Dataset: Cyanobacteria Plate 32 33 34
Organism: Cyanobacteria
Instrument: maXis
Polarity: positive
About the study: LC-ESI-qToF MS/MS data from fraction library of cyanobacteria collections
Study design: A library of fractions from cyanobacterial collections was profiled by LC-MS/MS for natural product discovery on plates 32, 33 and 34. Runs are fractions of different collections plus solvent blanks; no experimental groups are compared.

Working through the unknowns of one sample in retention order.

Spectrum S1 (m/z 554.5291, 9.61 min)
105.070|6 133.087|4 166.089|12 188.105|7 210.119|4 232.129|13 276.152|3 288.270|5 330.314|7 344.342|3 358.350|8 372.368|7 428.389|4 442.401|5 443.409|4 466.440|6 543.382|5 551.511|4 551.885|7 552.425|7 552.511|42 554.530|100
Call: Small ions: 133.087 C6H13O3+, 105.070 C8H9+. No confident formula. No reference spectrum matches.

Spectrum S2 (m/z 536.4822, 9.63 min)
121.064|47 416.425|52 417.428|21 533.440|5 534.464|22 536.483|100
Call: Ranked ion formulas (unconfirmed): C37H62NO+ (73% of fragment height). If right, neutral C37H61NO, [M+H]+. Assuming C37H62NO+: fragment formulas: 416.425 C29H54N+, 121.064 C8H9O+. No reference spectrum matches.

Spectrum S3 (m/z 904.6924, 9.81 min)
117.089|7 133.085|21(C6H13O3+) 177.114|9(C11H15NO+•) 885.541|7 887.664|5(C46H95O15+ loss of NH3) 901.598|6 904.688|100(precursor)
Call: Ion formula probably C46H98NO15+.
